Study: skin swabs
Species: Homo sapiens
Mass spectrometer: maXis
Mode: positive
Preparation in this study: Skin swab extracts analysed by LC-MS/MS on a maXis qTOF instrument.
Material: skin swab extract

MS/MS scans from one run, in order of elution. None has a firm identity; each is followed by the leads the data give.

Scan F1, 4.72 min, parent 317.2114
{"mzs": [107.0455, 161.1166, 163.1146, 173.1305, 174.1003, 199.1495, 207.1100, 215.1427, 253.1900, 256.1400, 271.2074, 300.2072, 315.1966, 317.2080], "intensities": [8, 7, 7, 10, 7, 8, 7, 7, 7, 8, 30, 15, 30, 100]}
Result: Composition C20H29O3+; not identified further.

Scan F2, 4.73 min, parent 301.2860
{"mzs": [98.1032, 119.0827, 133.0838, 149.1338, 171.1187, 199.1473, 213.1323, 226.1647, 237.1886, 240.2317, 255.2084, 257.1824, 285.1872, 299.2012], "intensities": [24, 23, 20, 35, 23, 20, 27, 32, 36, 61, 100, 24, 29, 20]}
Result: Ion formula probably C17H37N2O2+. A better scan would help confirm this. Some main peaks are unassigned, so the spectrum may be mixed.

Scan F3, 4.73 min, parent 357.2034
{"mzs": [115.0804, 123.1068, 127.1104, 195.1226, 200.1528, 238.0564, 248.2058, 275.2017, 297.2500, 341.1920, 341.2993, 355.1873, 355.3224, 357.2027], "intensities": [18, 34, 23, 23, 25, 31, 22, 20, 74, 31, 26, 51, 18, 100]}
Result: Composition C20H30NaO4+; not identified further. Another ion of the same compound would help confirm this. Some main peaks are unassigned, so the spectrum may be mixed.

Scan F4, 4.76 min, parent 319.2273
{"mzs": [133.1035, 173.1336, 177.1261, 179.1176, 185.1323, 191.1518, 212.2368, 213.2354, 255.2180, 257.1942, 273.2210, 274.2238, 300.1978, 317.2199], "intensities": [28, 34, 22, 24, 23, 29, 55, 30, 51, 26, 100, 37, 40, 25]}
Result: Composition C20H31O3+; not identified further. Some main peaks are unassigned, so the spectrum may be mixed.

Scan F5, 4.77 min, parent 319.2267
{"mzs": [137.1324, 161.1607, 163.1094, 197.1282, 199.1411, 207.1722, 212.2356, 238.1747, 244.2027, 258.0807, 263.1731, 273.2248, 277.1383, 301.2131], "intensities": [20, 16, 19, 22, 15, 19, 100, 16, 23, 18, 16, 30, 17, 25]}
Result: Ion formula probably C20H31O3+.

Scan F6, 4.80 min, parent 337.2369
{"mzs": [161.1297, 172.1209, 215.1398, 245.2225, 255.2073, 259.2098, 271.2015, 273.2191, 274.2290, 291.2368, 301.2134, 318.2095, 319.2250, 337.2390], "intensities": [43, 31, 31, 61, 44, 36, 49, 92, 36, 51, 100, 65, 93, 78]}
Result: Composition C20H33O4+; not identified further. Some main peaks are unassigned, so the spectrum may be mixed.

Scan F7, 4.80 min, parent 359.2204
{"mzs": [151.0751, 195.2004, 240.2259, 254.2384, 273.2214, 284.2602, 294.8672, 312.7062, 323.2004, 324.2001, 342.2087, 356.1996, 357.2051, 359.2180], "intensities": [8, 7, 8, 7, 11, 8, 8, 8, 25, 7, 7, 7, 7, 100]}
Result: Composition C20H32NaO4+; not identified further. Another ion of the same compound would help confirm this.

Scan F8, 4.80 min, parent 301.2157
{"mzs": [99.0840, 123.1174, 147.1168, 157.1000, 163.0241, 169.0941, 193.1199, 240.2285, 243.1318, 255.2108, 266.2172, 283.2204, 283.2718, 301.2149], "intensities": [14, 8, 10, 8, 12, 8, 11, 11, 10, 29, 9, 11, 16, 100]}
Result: C20H29O2+; most likely C20H28O2 as [M+H]+. No structure assigned.

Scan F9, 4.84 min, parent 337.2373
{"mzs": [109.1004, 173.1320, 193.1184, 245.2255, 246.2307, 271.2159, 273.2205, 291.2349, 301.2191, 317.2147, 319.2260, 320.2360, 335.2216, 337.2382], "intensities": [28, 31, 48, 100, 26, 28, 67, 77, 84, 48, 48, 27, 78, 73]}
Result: Composition C20H33O4+; not identified further.

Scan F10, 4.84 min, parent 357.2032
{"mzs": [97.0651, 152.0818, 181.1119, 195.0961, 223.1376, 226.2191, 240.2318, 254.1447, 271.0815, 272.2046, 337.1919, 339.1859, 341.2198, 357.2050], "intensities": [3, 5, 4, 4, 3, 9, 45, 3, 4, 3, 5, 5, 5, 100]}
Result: Ion formula probably C20H30NaO4+. Another ion of the same compound would help confirm this.

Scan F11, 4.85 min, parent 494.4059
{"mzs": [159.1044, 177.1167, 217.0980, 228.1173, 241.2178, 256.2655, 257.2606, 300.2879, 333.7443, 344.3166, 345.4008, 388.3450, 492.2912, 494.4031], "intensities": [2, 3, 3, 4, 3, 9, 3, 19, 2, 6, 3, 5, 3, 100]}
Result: C26H56NO7+; most likely C26H55NO7 as [M+H]+. No structure assigned. A better scan would help confirm this.
Assigned peaks: 494.4031 C26H56NO7+ (precursor) | 388.3450 C22H46NO4+ | 344.3166 C20H42NO3+ | 300.2879 C18H38NO2+ | 256.2655 C16H34NO+ | 241.2178 C15H29O2+
Candidates for C26H55NO7 [M+H]+, with the chance of each: CCCCCCCCCCCCN(CCOCCOCCO)CCOCCOCCOCCO (in silico) 0.12 | something else 0.88

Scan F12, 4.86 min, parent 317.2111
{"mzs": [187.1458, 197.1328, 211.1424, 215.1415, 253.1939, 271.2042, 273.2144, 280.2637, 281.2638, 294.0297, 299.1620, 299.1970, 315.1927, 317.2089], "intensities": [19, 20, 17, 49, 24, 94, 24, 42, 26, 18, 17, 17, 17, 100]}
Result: Composition C20H29O3+; not identified further.

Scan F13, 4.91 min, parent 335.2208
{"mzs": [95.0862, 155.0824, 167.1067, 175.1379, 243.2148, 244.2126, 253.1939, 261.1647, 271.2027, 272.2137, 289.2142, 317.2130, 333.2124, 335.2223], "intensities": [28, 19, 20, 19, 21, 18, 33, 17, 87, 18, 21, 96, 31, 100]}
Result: C20H31O4+; most likely C20H30O4 as [M+H]+. No structure assigned.

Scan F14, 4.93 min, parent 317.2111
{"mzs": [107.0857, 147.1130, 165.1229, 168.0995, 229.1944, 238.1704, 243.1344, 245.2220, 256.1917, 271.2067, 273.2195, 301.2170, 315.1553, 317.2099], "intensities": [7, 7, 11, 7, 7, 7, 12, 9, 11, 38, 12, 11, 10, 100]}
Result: C20H29O3+; most likely C20H28O3 as [M+H]+. No structure assigned.

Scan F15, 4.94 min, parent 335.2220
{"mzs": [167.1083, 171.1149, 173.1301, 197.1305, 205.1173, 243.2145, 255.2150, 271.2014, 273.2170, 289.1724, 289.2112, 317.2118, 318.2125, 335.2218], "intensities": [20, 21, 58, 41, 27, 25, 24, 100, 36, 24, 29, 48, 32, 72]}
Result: Ion formula probably C20H31O4+. Some main peaks are unassigned, so the spectrum may be mixed.

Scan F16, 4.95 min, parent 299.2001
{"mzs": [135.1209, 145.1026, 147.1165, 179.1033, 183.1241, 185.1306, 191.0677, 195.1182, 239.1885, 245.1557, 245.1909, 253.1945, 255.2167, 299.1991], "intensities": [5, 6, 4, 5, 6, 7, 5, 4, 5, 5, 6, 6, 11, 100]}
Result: Ion formula probably C20H27O2+.

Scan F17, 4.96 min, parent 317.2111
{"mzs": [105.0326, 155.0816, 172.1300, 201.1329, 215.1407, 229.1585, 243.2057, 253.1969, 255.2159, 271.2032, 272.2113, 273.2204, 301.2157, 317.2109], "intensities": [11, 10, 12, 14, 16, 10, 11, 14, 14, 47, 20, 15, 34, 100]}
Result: C20H29O3+; most likely C20H28O3 as [M+H]+. No structure assigned.

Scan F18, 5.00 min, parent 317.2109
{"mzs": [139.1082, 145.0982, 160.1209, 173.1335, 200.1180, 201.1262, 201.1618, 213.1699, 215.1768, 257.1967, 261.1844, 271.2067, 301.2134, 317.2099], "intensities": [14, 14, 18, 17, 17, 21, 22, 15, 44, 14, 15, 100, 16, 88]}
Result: C20H29O3+; most likely C20H28O3 as [M+H]+. No structure assigned.
Assigned peaks: 317.2099 C20H29O3+ (precursor) | 271.2067 C19H27O+ (CH2O2 lost) | 261.1844 C17H25O2+ (C3H4O lost) | 215.1768 C16H23+ | 201.1618 C15H21+ | 201.1262 C14H17O+ | 173.1335 C13H17+

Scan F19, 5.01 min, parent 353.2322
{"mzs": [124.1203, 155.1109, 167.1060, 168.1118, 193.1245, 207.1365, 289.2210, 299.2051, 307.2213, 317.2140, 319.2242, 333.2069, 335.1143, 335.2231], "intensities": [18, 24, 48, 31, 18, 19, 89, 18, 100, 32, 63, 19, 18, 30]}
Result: C20H33O5+; most likely C20H32O5 as [M+H]+. No structure assigned. Some main peaks are unassigned, so the spectrum may be mixed.

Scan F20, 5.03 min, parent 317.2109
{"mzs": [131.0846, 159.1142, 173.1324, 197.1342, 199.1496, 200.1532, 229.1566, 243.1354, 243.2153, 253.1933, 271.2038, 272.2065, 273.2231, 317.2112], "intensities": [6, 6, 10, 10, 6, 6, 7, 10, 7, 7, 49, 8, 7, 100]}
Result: C20H29O3+; most likely C20H28O3 as [M+H]+. No structure assigned.
Assigned peaks: 317.2112 C20H29O3+ (precursor) | 273.2231 C19H29O+ (CO2 lost) | 271.2038 C19H27O+ (CH2O2 lost) | 253.1933 C19H25+ (CH2O2 + H2O lost) | 243.1354 C16H19O2+ (C4H10O lost) | 229.1566 C16H21O+ (C4H8O2 lost) | 199.1496 C15H19+ | 197.1342 C15H17+ | 173.1324 C13H17+ | 131.0846 C10H11+

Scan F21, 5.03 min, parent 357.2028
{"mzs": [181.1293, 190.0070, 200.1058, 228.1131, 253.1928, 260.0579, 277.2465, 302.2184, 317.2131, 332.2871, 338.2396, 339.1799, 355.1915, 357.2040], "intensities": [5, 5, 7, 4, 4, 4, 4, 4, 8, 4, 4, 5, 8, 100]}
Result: Composition C20H30NaO4+; not identified further. Another ion of the same compound would help confirm this.

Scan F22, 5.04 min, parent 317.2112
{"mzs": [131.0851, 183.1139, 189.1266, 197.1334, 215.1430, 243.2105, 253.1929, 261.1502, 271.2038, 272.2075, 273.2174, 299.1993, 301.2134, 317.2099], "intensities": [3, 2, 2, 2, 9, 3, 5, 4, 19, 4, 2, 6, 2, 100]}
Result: [M+H]+ of C20H28O3; a weak lead is 7-oxo-13-epi-pimara-8,15-dien-18-oic acid, C=CC1(C)CCC2=C(C1)C(=O)CC1C(C)(C(=O)O)CCCC21C or something close to it.
Assigned peaks: 317.2099 C20H29O3+ (precursor) | 299.1993 C20H27O2+ (H2O lost) | 271.2038 C19H27O+ (CH2O2 lost) | 261.1502 C16H21O3+ (C4H8 lost) | 253.1929 C19H25+ (CH2O2 + H2O lost) | 243.2105 C18H27+ (C2H2O3 lost) | 215.1430 C15H19O+ | 197.1334 C15H17+ | 189.1266 C13H17O+ | 131.0851 C10H11+
Candidates for C20H28O3 [M+H]+, with the chance of each: 7-oxo-13-epi-pimara-8,15-dien-18-oic acid, C=CC1(C)CCC2=C(C1)C(=O)CC1C(C)(C(=O)O)CCCC21C 0.37 | something else 0.63

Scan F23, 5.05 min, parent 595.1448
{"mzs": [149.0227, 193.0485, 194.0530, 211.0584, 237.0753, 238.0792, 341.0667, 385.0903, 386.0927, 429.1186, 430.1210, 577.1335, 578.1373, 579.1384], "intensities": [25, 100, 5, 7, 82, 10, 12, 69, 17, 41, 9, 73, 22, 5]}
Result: Tentatively O=C(O)c1ccc(C(=O)OCCOC(=O)c2ccc(C(=O)OCCOC(=O)c3ccc(C(=O)OCCO)cc3)cc2)cc1 (C30H26O13, [M+H]+).
Assigned peaks: 577.1335 C30H25O12+ (H2O lost) | 429.1186 C22H21O9+ | 385.0903 C20H17O8+ | 341.0667 C18H13O7+ | 237.0753 C12H13O5+ | 211.0584 C10H11O5+ | 193.0485 C10H9O4+ | 149.0227 C8H5O3+
Candidates for C30H26O13 [M+H]+, with the chance of each: O=C(O)c1ccc(C(=O)OCCOC(=O)c2ccc(C(=O)OCCOC(=O)c3ccc(C(=O)OCCO)cc3)cc2)cc1 0.60 | something else 0.40

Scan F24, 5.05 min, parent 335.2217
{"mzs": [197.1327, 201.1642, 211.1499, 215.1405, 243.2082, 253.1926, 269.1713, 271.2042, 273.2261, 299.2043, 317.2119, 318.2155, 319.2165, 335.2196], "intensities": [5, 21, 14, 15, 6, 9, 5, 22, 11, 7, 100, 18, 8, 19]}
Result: C20H31O4+; most likely C20H30O4 as [M+H]+. No structure assigned.
Assigned peaks: 335.2196 C20H31O4+ (precursor) | 317.2119 C20H29O3+ (H2O lost) | 271.2042 C19H27O+ (CH2O2 + H2O lost) | 269.1713 C15H25O4+ (C5H6 lost) | 253.1926 C19H25+ (CH6O4 lost) | 243.2082 C18H27+ (C2H4O4 lost) | 215.1405 C15H19O+ | 201.1642 C15H21+

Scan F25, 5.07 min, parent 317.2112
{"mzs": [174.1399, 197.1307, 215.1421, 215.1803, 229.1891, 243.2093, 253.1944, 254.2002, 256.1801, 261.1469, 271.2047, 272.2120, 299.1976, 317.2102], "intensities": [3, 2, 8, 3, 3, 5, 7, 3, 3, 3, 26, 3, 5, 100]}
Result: C20H29O3+; most likely C20H28O3 as [M+H]+. No structure assigned.
Assigned peaks: 317.2102 C20H29O3+ (precursor) | 299.1976 C20H27O2+ (H2O lost) | 271.2047 C19H27O+ (CH2O2 lost) | 261.1469 C16H21O3+ (C4H8 lost) | 253.1944 C19H25+ (CH2O2 + H2O lost) | 243.2093 C18H27+ (C2H2O3 lost) | 215.1803 C16H23+ | 215.1421 C15H19O+ | 197.1307 C15H17+
Candidates for C20H28O3 [M+H]+, with the chance of each: 7-oxo-13-epi-pimara-8,15-dien-18-oic acid, C=CC1(C)CCC2=C(C1)C(=O)CC1C(C)(C(=O)O)CCCC21C 0.26 | C=CC1(C)CCC2=C(CCC3C(C)(C(=O)O)CCCC23C)C1=O 0.13 | Gibberellin A12 aldehyde, C=C1CC23CC1CCC2C1(C)CCCC(C)(C(=O)O)C1C3C=O 0.08 | C=CC1(C)C=C2C(=O)CC3C(C)(C)CCCC3(C(=O)O)C2CC1 0.04 | something else 0.49

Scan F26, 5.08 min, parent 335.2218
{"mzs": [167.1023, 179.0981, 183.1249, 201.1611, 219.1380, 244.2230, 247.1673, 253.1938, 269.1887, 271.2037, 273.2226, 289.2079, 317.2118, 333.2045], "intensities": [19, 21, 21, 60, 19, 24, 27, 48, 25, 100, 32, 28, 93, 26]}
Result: C20H31O4+; most likely C20H30O4 as [M+H]+. No structure assigned.
Assigned peaks: 317.2118 C20H29O3+ (H2O lost) | 273.2226 C19H29O+ (CH2O3 lost) | 271.2037 C19H27O+ (CH2O2 + H2O lost) | 269.1887 C19H25O+ (CH6O3 lost) | 253.1938 C19H25+ (CH6O4 lost) | 247.1673 C16H23O2+ (C4H8O2 lost) | 219.1380 C14H19O2+ | 201.1611 C15H21+

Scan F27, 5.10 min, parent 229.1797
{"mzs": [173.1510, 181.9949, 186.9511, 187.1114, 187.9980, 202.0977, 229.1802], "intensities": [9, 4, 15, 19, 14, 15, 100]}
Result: Ion formula probably C13H25O3+. A better scan would help confirm this.

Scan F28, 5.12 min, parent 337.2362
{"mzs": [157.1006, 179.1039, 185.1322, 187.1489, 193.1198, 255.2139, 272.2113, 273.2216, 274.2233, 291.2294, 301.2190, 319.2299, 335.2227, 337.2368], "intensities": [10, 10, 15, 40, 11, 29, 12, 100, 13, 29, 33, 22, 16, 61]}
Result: C20H33O4+; most likely C20H32O4 as [M+H]+. No structure assigned.
Assigned peaks: 337.2368 C20H33O4+ (precursor) | 319.2299 C20H31O3+ (H2O lost) | 301.2190 C20H29O2+ (2 H2O lost) | 291.2294 C19H31O2+ (CH2O2 lost) | 273.2216 C19H29O+ (CH2O2 + H2O lost) | 193.1198 C12H17O2+ | 187.1489 C14H19+ | 185.1322 C14H17+ | 157.1006 C12H13+

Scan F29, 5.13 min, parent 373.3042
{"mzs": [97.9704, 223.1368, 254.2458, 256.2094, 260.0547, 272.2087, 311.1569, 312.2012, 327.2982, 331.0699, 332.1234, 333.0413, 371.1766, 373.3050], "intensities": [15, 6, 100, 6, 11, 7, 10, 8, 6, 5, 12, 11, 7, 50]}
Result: [M+H]+ of C20H40N2O4; a weak lead is CCCCCCCCCCCCCC(=O)NCCN(CCO)CC(=O)O or something close to it. Likely class: Carboxylic acids and derivatives. A better scan would help confirm this.
Assigned peaks: 373.3050 C20H41N2O4+ (precursor) | 327.2982 C19H39N2O2+ (CH2O2 lost) | 254.2458 C16H32NO+
Candidates for C20H40N2O4 [M+H]+, with the chance of each: CCCCCCCCCCCCCC(=O)NCCN(CCO)CC(=O)O 0.56 | something else 0.44
